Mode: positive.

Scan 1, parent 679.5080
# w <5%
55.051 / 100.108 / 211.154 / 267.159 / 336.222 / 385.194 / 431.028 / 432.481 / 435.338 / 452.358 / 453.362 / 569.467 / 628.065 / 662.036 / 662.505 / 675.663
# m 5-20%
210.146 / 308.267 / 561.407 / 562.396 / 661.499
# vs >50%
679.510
Ion formula probably C36H67N6O6+. A better scan would help confirm this. Elutes at 289 s.

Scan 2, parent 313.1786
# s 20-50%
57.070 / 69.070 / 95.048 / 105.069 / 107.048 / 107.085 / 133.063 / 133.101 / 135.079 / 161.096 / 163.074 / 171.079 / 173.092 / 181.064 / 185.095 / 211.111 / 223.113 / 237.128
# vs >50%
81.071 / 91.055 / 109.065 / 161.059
Likely formula C20H24O3 ([M+H]+, ion C20H25O3+). Confidence 0.79. Elutes at 296 s.
Assigned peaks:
  m/z 57.070 C4H9+
  m/z 69.070 C5H9+
  m/z 81.071 C6H9+
  m/z 91.055 C7H7+
  m/z 95.048 C6H7O+
  m/z 107.085 C8H11+
  m/z 109.065 C7H9O+
  m/z 133.101 C10H13+
  m/z 161.096 C11H13O+
  m/z 211.111 C15H15O+
  m/z 223.113 C16H15O+ loss of C4H10O2
  m/z 237.128 C17H17O+ loss of C3H8O2

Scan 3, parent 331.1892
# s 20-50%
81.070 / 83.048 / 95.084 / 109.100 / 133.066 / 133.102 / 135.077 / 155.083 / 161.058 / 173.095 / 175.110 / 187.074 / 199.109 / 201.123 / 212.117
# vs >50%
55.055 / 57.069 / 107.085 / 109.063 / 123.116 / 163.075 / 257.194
Likely formula C20H26O4 ([M+H]+, ion C20H27O4+). Elutes at 290 s.

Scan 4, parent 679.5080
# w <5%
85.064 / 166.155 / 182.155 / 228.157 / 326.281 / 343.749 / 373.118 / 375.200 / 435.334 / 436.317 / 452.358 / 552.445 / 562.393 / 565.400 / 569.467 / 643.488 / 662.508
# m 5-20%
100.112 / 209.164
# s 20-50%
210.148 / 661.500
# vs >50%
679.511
Tentatively O=C1CCCCC(=O)NCCCCCCNC(=O)CCCCC(=O)NCCCCCCNC(=O)CCCCC(=O)NCCCCCCN1 (C36H66N6O6, [M+H]+). Confidence 0.55. Elutes at 295 s.
Assigned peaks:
  m/z 85.064 C5H9O+
  m/z 100.112 C6H14N+
  m/z 182.155 C11H20NO+
  m/z 209.164 C10H19N5+•
  m/z 326.281 C18H36N3O2+
  m/z 375.200 C14H27N6O6+
  m/z 435.334 C24H43N4O3+
  m/z 436.317 C24H42N3O4+
  m/z 565.400 C33H51N5O3+•
  m/z 661.500 C36H65N6O5+ loss of H2O
  m/z 679.511 C36H67N6O6+ precursor
Candidates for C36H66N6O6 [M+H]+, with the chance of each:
  55% O=C1CCCCC(=O)NCCCCCCNC(=O)CCCCC(=O)NCCCCCCNC(=O)CCCCC(=O)NCCCCCCN1
  45% none of these

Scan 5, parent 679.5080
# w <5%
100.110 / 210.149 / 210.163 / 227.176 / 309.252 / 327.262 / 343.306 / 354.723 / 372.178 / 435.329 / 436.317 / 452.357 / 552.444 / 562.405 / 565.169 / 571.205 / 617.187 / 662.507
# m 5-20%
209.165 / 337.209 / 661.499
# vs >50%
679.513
Ion formula probably C36H67N6O6+. Confidence 0.57. Elutes at 297 s.
Assigned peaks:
  m/z 209.165 C12H21N2O+
  m/z 210.149 C12H20NO2+
  m/z 227.176 C12H23N2O2+
  m/z 337.209 C13H29N4O6+
  m/z 343.306 C18H39N4O2+
  m/z 372.178 C19H24N4O4+•
  m/z 435.329 C19H43N6O5+
  m/z 436.317 C24H42N3O4+
  m/z 661.499 C36H65N6O5+ loss of H2O
  m/z 679.513 C36H67N6O6+ precursor
Candidates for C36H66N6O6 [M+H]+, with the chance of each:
  20% O=C1CCCCC(=O)NCCCCCCNC(=O)CCCCC(=O)NCCCCCCNC(=O)CCCCC(=O)NCCCCCCN1
  11% O=C1CCCCCNC(=O)CCCCCNC(=O)CCCCCNC(=O)CCCCCNC(=O)CCCCCNC(=O)CCCCCN1
  69% none of these

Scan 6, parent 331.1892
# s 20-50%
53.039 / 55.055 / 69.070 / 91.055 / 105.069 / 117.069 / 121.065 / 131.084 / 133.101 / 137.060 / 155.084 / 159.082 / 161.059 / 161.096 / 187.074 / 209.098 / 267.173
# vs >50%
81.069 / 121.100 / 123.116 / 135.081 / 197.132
Likely formula C20H26O4 ([M+H]+, ion C20H27O4+). Confidence 0.75. Elutes at 297 s.
Assigned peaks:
  m/z 53.039 C4H5+
  m/z 55.055 C4H7+
  m/z 69.070 C5H9+
  m/z 81.069 C6H9+
  m/z 91.055 C7H7+
  m/z 117.069 C9H9+
  m/z 121.065 C8H9O+
  m/z 121.100 C9H13+
  m/z 123.116 C9H15+
  m/z 133.101 C10H13+
  m/z 135.081 C9H11O+
  m/z 137.060 C8H9O2+
  m/z 161.096 C11H13O+
  m/z 267.173 C19H23O+ loss of CH2O2 + H2O

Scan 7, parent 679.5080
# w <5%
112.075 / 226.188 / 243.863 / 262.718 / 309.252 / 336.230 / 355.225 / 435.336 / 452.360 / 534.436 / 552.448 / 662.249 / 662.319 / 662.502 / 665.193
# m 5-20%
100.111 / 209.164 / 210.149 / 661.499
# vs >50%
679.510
[M+H]+ of C36H66N6O6; a weak lead is O=C1CCCCC(=O)NCCCCCCNC(=O)CCCCC(=O)NCCCCCCNC(=O)CCCCC(=O)NCCCCCCN1 or something close to it. Likely class: Lactams. A better scan would help confirm this. Confidence 0.50. Elutes at 291 s.
Assigned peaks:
  m/z 100.111 C6H14N+
  m/z 112.075 C6H10NO+
  m/z 209.164 C12H21N2O+
  m/z 210.149 C12H20NO2+
  m/z 309.252 C16H31N5O+•
  m/z 355.225 C19H27N6O+
  m/z 435.336 C26H45NO4+•
  m/z 452.360 C24H46N5O3+
  m/z 552.448 C30H58N5O4+
  m/z 661.499 C36H65N6O5+ loss of H2O
  m/z 679.510 C36H67N6O6+ precursor
Candidates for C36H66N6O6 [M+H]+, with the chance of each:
  29% O=C1CCCCC(=O)NCCCCCCNC(=O)CCCCC(=O)NCCCCCCNC(=O)CCCCC(=O)NCCCCCCN1
  71% none of these

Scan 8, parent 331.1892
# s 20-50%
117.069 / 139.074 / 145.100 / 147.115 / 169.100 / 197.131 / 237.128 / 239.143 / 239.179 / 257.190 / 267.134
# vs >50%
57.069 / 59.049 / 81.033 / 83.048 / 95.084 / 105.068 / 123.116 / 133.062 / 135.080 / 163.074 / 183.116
Likely formula C20H26O4 ([M+H]+, ion C20H27O4+). Elutes at 291 s.

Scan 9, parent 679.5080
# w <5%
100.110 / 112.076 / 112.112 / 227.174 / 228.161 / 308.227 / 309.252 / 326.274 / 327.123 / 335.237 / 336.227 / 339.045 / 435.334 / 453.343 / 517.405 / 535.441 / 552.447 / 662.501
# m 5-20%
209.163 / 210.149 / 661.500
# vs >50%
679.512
Tentatively O=C1CCCCC(=O)NCCCCCCNC(=O)CCCCC(=O)NCCCCCCNC(=O)CCCCC(=O)NCCCCCCN1 (C36H66N6O6, [M+H]+). Confidence 0.56. Elutes at 296 s.
Assigned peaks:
  m/z 112.076 C6H10NO+
  m/z 112.112 C7H14N+
  m/z 209.163 C10H19N5+•
  m/z 210.149 C12H20NO2+
  m/z 228.161 C12H22NO3+
  m/z 335.237 C24H31O+
  m/z 453.343 C24H45N4O4+
  m/z 535.441 C27H59N4O6+
  m/z 552.447 C30H58N5O4+
  m/z 661.500 C36H65N6O5+ loss of H2O
  m/z 679.512 C36H67N6O6+ precursor
Candidates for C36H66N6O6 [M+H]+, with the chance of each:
  56% O=C1CCCCC(=O)NCCCCCCNC(=O)CCCCC(=O)NCCCCCCNC(=O)CCCCC(=O)NCCCCCCN1
  44% none of these

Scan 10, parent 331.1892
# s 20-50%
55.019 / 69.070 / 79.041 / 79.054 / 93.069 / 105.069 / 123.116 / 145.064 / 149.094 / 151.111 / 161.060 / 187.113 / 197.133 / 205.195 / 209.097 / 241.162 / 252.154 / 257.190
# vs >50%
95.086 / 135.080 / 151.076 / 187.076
Likely formula C20H26O4 ([M+H]+, ion C20H27O4+). Confidence 0.76. Elutes at 292 s.
Assigned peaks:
  m/z 69.070 C5H9+
  m/z 79.054 C6H7+
  m/z 95.086 C7H11+
  m/z 123.116 C9H15+
  m/z 135.080 C9H11O+
  m/z 145.064 C10H9O+
  m/z 151.076 C9H11O2+
  m/z 151.111 C10H15O+
  m/z 161.060 C10H9O2+
  m/z 187.076 C12H11O2+
  m/z 187.113 C13H15O+
  m/z 197.133 C15H17+
  m/z 257.190 C18H25O+ loss of C2H2O3
Candidates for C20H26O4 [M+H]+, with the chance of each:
  9% CC1=CC(=O)C2C(C)(C)CCCC2(C)C1C=CC1=CC(O)OC1=O
  3% hedychilactone D, CC1=C(O)C(=O)C2C(C)(C)CCCC2(C)C1C=CC1=CC(=O)OC1
  88% none of these

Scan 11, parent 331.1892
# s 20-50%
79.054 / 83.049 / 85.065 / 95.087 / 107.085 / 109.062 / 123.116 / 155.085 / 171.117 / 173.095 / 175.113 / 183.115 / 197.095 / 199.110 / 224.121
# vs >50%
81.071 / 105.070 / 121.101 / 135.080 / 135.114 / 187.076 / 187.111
Likely formula C20H26O4 ([M+H]+, ion C20H27O4+). Confidence 0.71. Elutes at 293 s.
Assigned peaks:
  m/z 79.054 C6H7+
  m/z 81.071 C6H9+
  m/z 83.049 C5H7O+
  m/z 85.065 C5H9O+
  m/z 105.070 C8H9+
  m/z 107.085 C8H11+
  m/z 121.101 C9H13+
  m/z 123.116 C9H15+
  m/z 135.080 C9H11O+
  m/z 155.085 C12H11+
  m/z 171.117 C13H15+
  m/z 173.095 C12H13O+
  m/z 187.076 C12H11O2+
  m/z 187.111 C13H15O+
  m/z 224.121 C16H16O+•

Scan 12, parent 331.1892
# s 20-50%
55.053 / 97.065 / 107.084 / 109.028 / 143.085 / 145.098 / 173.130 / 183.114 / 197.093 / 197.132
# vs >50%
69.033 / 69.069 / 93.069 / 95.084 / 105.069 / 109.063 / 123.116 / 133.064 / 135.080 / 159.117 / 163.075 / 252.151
Likely formula C20H26O4 ([M+H]+, ion C20H27O4+). Confidence 0.72. Elutes at 299 s.
Assigned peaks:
  m/z 55.053 C4H7+
  m/z 69.033 C4H5O+
  m/z 69.069 C5H9+
  m/z 93.069 C7H9+
  m/z 97.065 C6H9O+
  m/z 105.069 C8H9+
  m/z 109.028 C6H5O2+
  m/z 123.116 C9H15+
  m/z 135.080 C9H11O+
  m/z 143.085 C11H11+
  m/z 159.117 C12H15+
  m/z 163.075 C10H11O2+
  m/z 197.132 C15H17+
  m/z 252.151 C18H20O+•

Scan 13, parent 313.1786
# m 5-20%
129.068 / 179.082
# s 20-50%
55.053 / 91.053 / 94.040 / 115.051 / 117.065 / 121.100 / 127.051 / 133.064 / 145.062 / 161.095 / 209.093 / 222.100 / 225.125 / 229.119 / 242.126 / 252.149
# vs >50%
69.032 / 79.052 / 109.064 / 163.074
Ion formula probably C20H25O3+. Much of the strong signal is not assigned to this ion. Elutes at 289 s.

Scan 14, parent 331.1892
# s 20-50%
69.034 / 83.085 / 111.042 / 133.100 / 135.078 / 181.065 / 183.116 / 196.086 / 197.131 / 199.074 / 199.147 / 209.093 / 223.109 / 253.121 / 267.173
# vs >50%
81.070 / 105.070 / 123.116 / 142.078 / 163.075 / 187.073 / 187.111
Likely formula C20H26O4 ([M+H]+, ion C20H27O4+). Elutes at 294 s.

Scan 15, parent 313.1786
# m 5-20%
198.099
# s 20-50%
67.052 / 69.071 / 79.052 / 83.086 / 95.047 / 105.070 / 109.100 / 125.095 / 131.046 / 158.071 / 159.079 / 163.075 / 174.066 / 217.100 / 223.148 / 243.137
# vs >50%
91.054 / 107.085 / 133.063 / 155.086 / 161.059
The ion is C20H25O3+. Elutes at 291 s.

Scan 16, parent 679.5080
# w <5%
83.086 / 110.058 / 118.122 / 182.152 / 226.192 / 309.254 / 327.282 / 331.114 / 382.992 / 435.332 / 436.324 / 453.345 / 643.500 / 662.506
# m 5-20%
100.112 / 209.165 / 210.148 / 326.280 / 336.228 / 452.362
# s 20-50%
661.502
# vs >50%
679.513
[M+H]+ of C36H66N6O6; a weak lead is O=C1CCCCC(=O)NCCCCCCNC(=O)CCCCC(=O)NCCCCCCNC(=O)CCCCC(=O)NCCCCCCN1 or something close to it. Likely class: Lactams. Confidence 0.51. Elutes at 292 s.
Assigned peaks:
  m/z 83.086 C6H11+
  m/z 100.112 C6H14N+
  m/z 110.058 C4H6N4+•
  m/z 209.165 C12H21N2O+
  m/z 210.148 C10H18N4O+•
  m/z 226.192 C12H24N3O+
  m/z 309.254 C18H33N2O2+
  m/z 326.280 C18H36N3O2+
  m/z 336.228 C18H30N3O3+
  m/z 435.332 C24H43N4O3+
  m/z 453.345 C24H45N4O4+
  m/z 661.502 C36H65N6O5+ loss of H2O
  m/z 679.513 C36H67N6O6+ precursor
Candidates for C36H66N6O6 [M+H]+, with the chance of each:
  35% O=C1CCCCC(=O)NCCCCCCNC(=O)CCCCC(=O)NCCCCCCNC(=O)CCCCC(=O)NCCCCCCN1
  65% none of these

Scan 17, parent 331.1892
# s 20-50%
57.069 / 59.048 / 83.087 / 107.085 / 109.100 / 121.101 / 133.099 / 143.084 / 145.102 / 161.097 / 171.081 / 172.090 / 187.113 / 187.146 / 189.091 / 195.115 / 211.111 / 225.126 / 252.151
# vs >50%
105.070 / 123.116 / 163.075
Likely formula C20H26O4 ([M+H]+, ion C20H27O4+). Confidence 0.75. Elutes at 296 s.
Assigned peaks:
  m/z 57.069 C4H9+
  m/z 59.048 C3H7O+
  m/z 83.087 C6H11+
  m/z 105.070 C8H9+
  m/z 107.085 C8H11+
  m/z 109.100 C8H13+
  m/z 121.101 C9H13+
  m/z 145.102 C11H13+
  m/z 161.097 C11H13O+
  m/z 163.075 C10H11O2+
  m/z 171.081 C12H11O+
  m/z 187.113 C13H15O+
  m/z 189.091 C12H13O2+
  m/z 252.151 C18H20O+•

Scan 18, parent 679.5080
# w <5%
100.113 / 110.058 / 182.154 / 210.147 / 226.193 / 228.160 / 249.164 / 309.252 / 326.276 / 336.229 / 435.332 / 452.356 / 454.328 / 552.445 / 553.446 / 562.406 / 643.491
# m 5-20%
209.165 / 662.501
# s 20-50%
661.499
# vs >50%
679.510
Tentatively O=C1CCCCC(=O)NCCCCCCNC(=O)CCCCC(=O)NCCCCCCNC(=O)CCCCC(=O)NCCCCCCN1 (C36H66N6O6, [M+H]+). Confidence 0.56. Elutes at 293 s.
Assigned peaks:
  m/z 100.113 C6H14N+
  m/z 182.154 C11H20NO+
  m/z 209.165 C12H21N2O+
  m/z 210.147 C10H18N4O+•
  m/z 228.160 C12H22NO3+
  m/z 249.164 C19H21+
  m/z 336.229 C18H30N3O3+
  m/z 435.332 C24H43N4O3+
  m/z 454.328 C24H44N3O5+
  m/z 643.491 C36H63N6O4+ loss of 2 H2O
  m/z 661.499 C36H65N6O5+ loss of H2O
  m/z 679.510 C36H67N6O6+ precursor
Candidates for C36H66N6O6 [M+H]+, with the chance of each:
  56% O=C1CCCCC(=O)NCCCCCCNC(=O)CCCCC(=O)NCCCCCCNC(=O)CCCCC(=O)NCCCCCCN1
  44% none of these

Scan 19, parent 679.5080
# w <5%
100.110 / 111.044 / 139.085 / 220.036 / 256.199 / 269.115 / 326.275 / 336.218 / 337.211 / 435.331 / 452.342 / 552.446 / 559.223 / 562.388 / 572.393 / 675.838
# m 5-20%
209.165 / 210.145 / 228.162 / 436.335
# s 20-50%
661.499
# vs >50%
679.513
[M+H]+ of C36H66N6O6; a weak lead is O=C1CCCCC(=O)NCCCCCCNC(=O)CCCCC(=O)NCCCCCCNC(=O)CCCCC(=O)NCCCCCCN1 or something close to it. Likely class: Lactams. A better scan would help confirm this. Confidence 0.50. Elutes at 290 s.
Assigned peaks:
  m/z 111.044 C6H7O2+
  m/z 209.165 C12H21N2O+
  m/z 210.145 C7H20N3O4+
  m/z 220.036 C9H6N3O4+
  m/z 228.162 C15H20N2+•
  m/z 269.115 C13H13N6O+
  m/z 452.342 C20H46N5O6+
  m/z 562.388 C31H52N3O6+
  m/z 661.499 C36H65N6O5+ loss of H2O
  m/z 679.513 C36H67N6O6+ precursor
Candidates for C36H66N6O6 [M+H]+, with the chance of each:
  29% O=C1CCCCC(=O)NCCCCCCNC(=O)CCCCC(=O)NCCCCCCNC(=O)CCCCC(=O)NCCCCCCN1
  71% none of these

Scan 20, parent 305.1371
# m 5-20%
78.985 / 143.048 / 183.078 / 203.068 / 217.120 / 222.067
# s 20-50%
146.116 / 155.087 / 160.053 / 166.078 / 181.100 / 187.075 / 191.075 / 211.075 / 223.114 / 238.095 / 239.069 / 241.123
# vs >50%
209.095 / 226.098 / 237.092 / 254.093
The ion is C17H21O5+. Elutes at 289 s.

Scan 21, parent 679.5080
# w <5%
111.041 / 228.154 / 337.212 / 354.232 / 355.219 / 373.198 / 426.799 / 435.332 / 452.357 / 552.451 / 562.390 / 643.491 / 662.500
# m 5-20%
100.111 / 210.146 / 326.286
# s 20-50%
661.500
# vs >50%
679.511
Tentatively O=C1CCCCC(=O)NCCCCCCNC(=O)CCCCC(=O)NCCCCCCNC(=O)CCCCC(=O)NCCCCCCN1 (C36H66N6O6, [M+H]+). A better scan would help confirm this. Confidence 0.54. Elutes at 298 s.
Assigned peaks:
  m/z 100.111 C6H14N+
  m/z 337.212 C18H29N2O4+
  m/z 373.198 C18H25N6O3+
  m/z 435.332 C24H43N4O3+
  m/z 643.491 C36H63N6O4+ loss of 2 H2O
  m/z 661.500 C36H65N6O5+ loss of H2O
  m/z 679.511 C36H67N6O6+ precursor
Candidates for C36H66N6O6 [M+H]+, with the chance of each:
  54% O=C1CCCCC(=O)NCCCCCCNC(=O)CCCCC(=O)NCCCCCCNC(=O)CCCCC(=O)NCCCCCCN1
  46% none of these

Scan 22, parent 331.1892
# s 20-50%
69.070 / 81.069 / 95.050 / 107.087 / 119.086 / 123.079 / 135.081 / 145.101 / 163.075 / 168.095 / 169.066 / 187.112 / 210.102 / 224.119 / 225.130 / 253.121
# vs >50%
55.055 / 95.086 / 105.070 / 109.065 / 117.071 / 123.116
Likely formula C20H26O4 ([M+H]+, ion C20H27O4+). Confidence 0.80. Elutes at 298 s.
Assigned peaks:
  m/z 55.055 C4H7+
  m/z 69.070 C5H9+
  m/z 81.069 C6H9+
  m/z 95.086 C7H11+
  m/z 105.070 C8H9+
  m/z 107.087 C8H11+
  m/z 109.065 C7H9O+
  m/z 119.086 C9H11+
  m/z 135.081 C9H11O+
  m/z 145.101 C11H13+
  m/z 163.075 C10H11O2+
  m/z 169.066 C12H9O+
  m/z 187.112 C13H15O+
  m/z 224.119 C16H16O+•

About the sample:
Source: Sandwithia guyanensis
Mass spectrometer: 6520 Quadrupole Time-of-Flight LC/MS
Preparation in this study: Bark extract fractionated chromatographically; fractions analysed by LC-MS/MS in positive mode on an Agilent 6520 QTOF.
Sample metadata: material: bark; fraction: F13
Dataset: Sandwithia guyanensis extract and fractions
